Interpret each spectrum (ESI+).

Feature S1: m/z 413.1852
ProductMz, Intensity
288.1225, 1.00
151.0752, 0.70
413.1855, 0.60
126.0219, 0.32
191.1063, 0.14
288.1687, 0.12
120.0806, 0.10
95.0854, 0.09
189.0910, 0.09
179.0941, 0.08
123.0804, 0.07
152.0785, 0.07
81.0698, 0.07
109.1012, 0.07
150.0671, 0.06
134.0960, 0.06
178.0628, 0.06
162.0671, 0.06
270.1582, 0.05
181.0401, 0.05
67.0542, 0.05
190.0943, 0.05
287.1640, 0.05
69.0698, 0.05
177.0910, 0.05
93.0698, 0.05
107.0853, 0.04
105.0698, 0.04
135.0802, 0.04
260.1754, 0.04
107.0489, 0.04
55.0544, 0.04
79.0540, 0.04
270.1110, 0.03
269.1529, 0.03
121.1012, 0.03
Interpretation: Low-mass fragments fit 134.0960 C9H12N+, 123.0804 C8H11O+, 120.0806 C8H10N+, 109.1012 C8H13+, 95.0854 C7H11+, 81.0698 C6H9+, 69.0698 C5H9+, 67.0542 C5H7+. Tentative formulas, best first: C18H29N4O5S+ 0.13. Observed at 323 s.

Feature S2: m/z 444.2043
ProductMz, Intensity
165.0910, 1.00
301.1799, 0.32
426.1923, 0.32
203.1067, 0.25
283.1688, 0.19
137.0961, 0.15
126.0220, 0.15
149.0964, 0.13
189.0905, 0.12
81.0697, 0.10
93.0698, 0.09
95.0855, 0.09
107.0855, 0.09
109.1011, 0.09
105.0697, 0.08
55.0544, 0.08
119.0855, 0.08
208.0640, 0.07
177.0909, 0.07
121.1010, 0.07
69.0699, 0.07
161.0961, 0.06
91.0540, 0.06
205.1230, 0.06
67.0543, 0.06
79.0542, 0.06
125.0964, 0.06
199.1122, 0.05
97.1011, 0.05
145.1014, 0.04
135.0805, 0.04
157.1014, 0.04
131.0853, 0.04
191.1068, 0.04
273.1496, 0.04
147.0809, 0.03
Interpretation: Tentative composition C21H34NO7S+. Another ion of the same compound would help confirm this. Confidence 0.59. Observed at 323 s.
Peak formulas, by exact mass: 426.1923 = C21H32NO6S+ | 301.1799 = C19H25O3+ | 283.1688 = C19H23O2+ | 208.0640 = C7H14NO4S+ | 205.1230 = C13H17O2+ | 203.1067 = C13H15O2+ | 199.1122 = C14H15O+ | 189.0905 = C12H13O2+ | 177.0909 = C11H13O2+ | 165.0910 = C10H13O2+ | 161.0961 = C11H13O+ | 157.1014 = C12H13+ | 149.0964 = C10H13O+ | 145.1014 = C11H13+ | 137.0961 = C9H13O+ | 135.0805 = C9H11O+ | 126.0220 = C2H8NO3S+ | 125.0964 = C8H13O+ | 121.1010 = C9H13+ | 119.0855 = C9H11+ | 109.1011 = C8H13+ | 107.0855 = C8H11+ | 105.0697 = C8H9+ | 97.1011 = C7H13+ | 95.0855 = C7H11+ | 93.0698 = C7H9+ | 91.0540 = C7H7+ | 81.0697 = C6H9+ | 79.0542 = C6H7+ | 69.0699 = C5H9+ | 67.0543 = C5H7+ | 55.0544 = C4H7+

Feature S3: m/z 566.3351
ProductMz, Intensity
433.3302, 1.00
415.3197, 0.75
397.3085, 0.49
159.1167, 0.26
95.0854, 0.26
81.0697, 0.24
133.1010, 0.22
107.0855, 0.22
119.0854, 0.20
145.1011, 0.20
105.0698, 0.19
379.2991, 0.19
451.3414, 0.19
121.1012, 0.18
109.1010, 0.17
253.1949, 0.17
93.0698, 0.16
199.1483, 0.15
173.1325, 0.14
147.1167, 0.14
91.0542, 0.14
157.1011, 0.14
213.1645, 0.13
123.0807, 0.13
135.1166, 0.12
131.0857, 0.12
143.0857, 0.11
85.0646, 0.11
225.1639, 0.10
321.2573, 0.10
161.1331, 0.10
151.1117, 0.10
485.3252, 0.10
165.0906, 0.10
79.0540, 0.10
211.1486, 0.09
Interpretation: C27H52NO9S+; most likely C27H48O9S as [M+NH4]+. No structure assigned. Likely class: Steroids and steroid derivatives. Confidence 0.95. Observed at 325 s.
Ranked candidates for C27H48O9S [M+NH4]+: 5beta-scymnol sulfate, CC(CCC(O)C(CO)COS(=O)(=O)O)C1CCC2C3C(O)CC4CC(O)CCC4(C)C3CC(O)C12C (0.47) | CC(CO)C(CCC(C)C1CCC2C3C(O)CC4CC(O)C(O)CC4(C)C3CC(O)C12C)OS(=O)(=O)O (0.06) | none of these (0.47)
Peak formulas, by exact mass: 321.2573 = C24H33+ | 253.1949 = C19H25+ | 225.1639 = C17H21+ | 213.1645 = C16H21+ | 211.1486 = C16H19+ | 199.1483 = C15H19+ | 173.1325 = C13H17+ | 165.0906 = C10H13O2+ | 161.1331 = C12H17+ | 159.1167 = C12H15+ | 157.1011 = C12H13+ | 151.1117 = C10H15O+ | 147.1167 = C11H15+ | 145.1011 = C11H13+ | 143.0857 = C11H11+ | 135.1166 = C10H15+ | 133.1010 = C10H13+ | 131.0857 = C10H11+ | 123.0807 = C8H11O+ | 121.1012 = C9H13+ | 119.0854 = C9H11+ | 109.1010 = C8H13+ | 107.0855 = C8H11+ | 105.0698 = C8H9+ | 95.0854 = C7H11+ | 93.0698 = C7H9+ | 91.0542 = C7H7+ | 85.0646 = C5H9O+ | 81.0697 = C6H9+ | 79.0540 = C6H7+

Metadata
Species: Mus musculus
Instrument: Q Exactive
Project: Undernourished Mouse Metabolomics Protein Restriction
